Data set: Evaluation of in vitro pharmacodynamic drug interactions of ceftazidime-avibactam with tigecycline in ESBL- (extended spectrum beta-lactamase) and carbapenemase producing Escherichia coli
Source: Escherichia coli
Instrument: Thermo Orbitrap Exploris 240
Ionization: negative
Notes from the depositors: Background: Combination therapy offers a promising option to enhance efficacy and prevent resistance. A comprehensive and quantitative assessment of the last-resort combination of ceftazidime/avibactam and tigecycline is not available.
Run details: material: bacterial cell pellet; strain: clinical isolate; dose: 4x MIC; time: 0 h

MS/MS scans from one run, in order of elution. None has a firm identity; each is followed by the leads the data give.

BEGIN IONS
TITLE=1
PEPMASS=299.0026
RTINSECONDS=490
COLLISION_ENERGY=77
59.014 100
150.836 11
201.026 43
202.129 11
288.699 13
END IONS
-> Losses from the precursor: H3PO4 to 201.026. Formula: undetermined. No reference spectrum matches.

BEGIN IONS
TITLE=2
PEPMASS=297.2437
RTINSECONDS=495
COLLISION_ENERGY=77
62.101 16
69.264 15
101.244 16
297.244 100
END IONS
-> Ion formula C18H33O3-; adduct and structure open. This scan alone may not settle the call.

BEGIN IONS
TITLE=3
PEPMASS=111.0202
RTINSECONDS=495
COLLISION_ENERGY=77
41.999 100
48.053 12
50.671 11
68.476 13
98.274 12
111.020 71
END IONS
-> Ion formula C4H3N2O2-; adduct and structure open. This scan alone may not settle the call.
Peak assignments: 111.020 C4H3N2O2- (precursor) | 41.999 CNO- (C3H3NO lost)

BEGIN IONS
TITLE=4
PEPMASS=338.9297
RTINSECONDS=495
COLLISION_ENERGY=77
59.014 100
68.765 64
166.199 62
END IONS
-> Reads as salt cluster ion (C5H10O10PK2-). This scan alone may not settle the call.

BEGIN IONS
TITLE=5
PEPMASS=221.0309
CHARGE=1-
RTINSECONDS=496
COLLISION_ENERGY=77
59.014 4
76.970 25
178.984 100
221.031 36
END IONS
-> Likely inorganic or metal-containing ion.

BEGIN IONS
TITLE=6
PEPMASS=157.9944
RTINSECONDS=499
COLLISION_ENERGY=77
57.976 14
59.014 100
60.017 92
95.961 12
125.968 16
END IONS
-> Losses from the precursor: CH4O to 125.968, H3PO4 to 60.017. Formula: undetermined. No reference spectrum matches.

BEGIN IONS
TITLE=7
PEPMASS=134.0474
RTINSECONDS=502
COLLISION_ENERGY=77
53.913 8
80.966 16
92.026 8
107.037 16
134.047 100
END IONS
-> Ion formula C5H4N5-; adduct and structure open.

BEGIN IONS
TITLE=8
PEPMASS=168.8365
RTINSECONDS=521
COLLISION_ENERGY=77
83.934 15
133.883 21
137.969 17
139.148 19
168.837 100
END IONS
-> Likely inorganic or metal-containing ion.

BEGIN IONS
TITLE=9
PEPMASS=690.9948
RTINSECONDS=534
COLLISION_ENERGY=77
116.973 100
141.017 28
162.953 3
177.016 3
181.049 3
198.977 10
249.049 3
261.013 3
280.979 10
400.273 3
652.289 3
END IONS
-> Likely inorganic or metal-containing ion.

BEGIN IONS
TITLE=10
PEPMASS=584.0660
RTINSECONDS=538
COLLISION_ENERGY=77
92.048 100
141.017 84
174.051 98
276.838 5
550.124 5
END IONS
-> Formula: undetermined. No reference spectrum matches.

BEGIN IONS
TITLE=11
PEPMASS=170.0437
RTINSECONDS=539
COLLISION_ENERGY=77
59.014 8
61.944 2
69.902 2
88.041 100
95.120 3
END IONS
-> Formula: undetermined. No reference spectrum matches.

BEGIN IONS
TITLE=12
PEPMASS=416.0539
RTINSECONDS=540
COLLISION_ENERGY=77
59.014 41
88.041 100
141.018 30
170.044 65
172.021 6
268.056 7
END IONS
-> Tentative formulas, best first: C16H13F3N3O5S- (score 0.37, explains 100%). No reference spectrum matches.

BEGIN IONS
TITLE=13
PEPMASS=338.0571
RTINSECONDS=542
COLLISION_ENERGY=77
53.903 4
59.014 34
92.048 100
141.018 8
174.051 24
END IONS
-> Formula: undetermined. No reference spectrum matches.

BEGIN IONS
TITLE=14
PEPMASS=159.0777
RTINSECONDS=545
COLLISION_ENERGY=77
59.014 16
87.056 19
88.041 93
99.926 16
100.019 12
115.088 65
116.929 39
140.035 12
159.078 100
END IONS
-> [M-H]- of C6H12N2O3; probably alanyl-L-alanine, CC(N)C(=O)NC(C)C(=O)O or a near isomer. Class: Carboxylic acids and derivatives.
Possible structures for C6H12N2O3 [M-H]- (probability): alanyl-L-alanine, CC(N)C(=O)NC(C)C(=O)O 0.82 | 4-amino-2-(aminomethyl)-3-oxopentanoic acid, CC(N)C(=O)C(CN)C(=O)O 0.03 | something else 0.15
Peak assignments: 159.078 C6H11N2O3- (precursor) | 115.088 C5H11N2O- (CO2 lost) | 88.041 C3H6NO2- (C3H5NO lost) | 87.056 C3H7N2O- (C3H4O2 lost) | 59.014 C2H3O2-

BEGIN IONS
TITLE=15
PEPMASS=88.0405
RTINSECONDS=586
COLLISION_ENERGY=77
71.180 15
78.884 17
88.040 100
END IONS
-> Ion formula C3H6NO2-; adduct and structure open. This scan alone may not settle the call.

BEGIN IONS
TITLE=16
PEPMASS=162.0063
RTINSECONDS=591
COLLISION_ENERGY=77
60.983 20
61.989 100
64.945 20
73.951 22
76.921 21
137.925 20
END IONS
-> Likely inorganic or metal-containing ion.

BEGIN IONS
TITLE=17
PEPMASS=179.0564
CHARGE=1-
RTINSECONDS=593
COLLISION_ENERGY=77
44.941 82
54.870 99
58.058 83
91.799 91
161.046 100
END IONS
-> C6H11O6-; most likely C6H12O6 as [M-H]-. No structure assigned. Some main peaks are unassigned, so the spectrum may be mixed.

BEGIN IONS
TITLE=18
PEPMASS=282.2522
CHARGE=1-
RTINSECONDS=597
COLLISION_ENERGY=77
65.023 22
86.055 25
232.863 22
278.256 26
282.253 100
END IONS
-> Ion formula probably C18H33O2-. The selected precursor is its M+1 isotope peak.

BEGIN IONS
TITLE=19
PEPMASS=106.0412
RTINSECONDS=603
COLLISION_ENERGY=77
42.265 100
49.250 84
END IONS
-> Ion formula C5H4N3-; adduct and structure open. This scan alone may not settle the call. Some main peaks are unassigned, so the spectrum may be mixed.

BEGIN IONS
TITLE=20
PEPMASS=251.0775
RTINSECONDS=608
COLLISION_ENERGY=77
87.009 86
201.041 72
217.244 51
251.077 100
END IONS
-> Ion formula probably C9H15O8-.
Possible structures for C9H16O8 [M-H]- (probability): O=C(O)C1(O)CC(O)CC(C(O)C(O)CO)O1 0.37 | COC1(C(=O)O)CC(O)C(O)C(C(O)CO)O1 0.11 | 2,5,6,7,8,9-hexahydroxynonane-3,4-dione, CC(O)C(=O)C(=O)C(O)C(O)C(O)C(O)CO 0.05 | COC(CO)C1OC(O)(C(=O)O)CC(O)C1O 0.05 | something else 0.42
Peak assignments: 251.077 C9H15O8- (precursor) | 201.041 C8H9O6- (CH6O2 lost) | 87.009 C3H3O3-

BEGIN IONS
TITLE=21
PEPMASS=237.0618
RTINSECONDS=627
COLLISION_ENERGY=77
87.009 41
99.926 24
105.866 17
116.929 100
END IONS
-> Ion formula probably C8H13O8-. Some main peaks are unassigned, so the spectrum may be mixed. The spectrum may be mixed.

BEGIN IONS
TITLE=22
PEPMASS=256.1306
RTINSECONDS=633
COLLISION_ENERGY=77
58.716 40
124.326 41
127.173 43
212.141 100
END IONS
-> Ion formula C11H18N3O4-; adduct and structure open. This scan alone may not settle the call. The spectrum may be mixed.

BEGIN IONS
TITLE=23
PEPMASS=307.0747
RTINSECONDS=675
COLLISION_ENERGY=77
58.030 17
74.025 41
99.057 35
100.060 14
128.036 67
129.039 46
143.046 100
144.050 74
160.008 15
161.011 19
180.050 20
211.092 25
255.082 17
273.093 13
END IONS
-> Formula: undetermined. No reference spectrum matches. The spectrum may be mixed.

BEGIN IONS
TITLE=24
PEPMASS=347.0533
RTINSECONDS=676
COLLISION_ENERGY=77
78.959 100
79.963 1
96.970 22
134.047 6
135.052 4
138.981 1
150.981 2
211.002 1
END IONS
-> Likely inorganic or metal-containing ion. The spectrum may be mixed.

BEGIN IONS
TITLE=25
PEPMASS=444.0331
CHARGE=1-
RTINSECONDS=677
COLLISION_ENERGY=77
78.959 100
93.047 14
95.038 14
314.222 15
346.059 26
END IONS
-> Ion formula probably C10H16N5O11P2-.
Possible structures (probability): N=c1nc(O)c2c([nH]1)N(C1OC(COP(=O)(O)OP(=O)(O)O)C(O)C1O)CN2 as [M-H]- (in silico) 0.12 | NC1N=C2C(=NCN2C2OC(COP(=O)(O)OP(=O)(O)O)C(O)C2O)C(=O)N1 as [M-H]- 0.09 | N=C1Nc2c(ncn2C2OC(COP(=O)(O)OP(=O)(O)O)C(O)C2O)C(O)N1 as [M-H]- 0.04 | Nc1nc2c(ncn2COCCOP(=O)(O)OP(=O)(O)O)c(=O)[nH]1 as [M+CH3COO]- 0.04 | something else 0.71
Peak assignments: 78.959 O3P-

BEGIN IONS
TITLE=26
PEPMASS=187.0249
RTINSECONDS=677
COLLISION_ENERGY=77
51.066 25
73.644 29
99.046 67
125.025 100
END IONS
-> Ion formula C7H7O6-; adduct and structure open.
Peak assignments: 125.025 C6H5O3- (CH2O3 lost) | 99.046 C5H7O2- (C2O4 lost)

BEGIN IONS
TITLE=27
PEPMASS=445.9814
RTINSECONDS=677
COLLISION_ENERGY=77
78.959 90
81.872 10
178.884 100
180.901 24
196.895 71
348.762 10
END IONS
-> Likely inorganic or metal-containing ion.

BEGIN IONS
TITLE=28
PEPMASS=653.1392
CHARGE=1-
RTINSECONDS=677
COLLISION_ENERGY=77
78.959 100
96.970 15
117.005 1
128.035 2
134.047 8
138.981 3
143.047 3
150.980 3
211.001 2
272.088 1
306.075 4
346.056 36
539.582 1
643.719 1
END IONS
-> Formula: undetermined. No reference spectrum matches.

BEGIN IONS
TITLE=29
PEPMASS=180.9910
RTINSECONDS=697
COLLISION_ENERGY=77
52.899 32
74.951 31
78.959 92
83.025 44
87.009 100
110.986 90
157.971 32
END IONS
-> C4H6O6P-; most likely C4H7O6P as [M-H]-. No structure assigned.
Possible structures for C4H7O6P [M-H]- (probability): 2-[hydroxy(methoxy)phosphoryl]oxyprop-2-enoic acid, C=C(OP(=O)(O)OC)C(=O)O 0.47 | COP(=O)(O)OC(=O)C(C)=O (in silico) 0.03 | something else 0.50
Peak assignments: 110.986 CH4O4P- (C3H2O2 lost) | 87.009 C3H3O3- (CH3O3P lost) | 78.959 O3P-
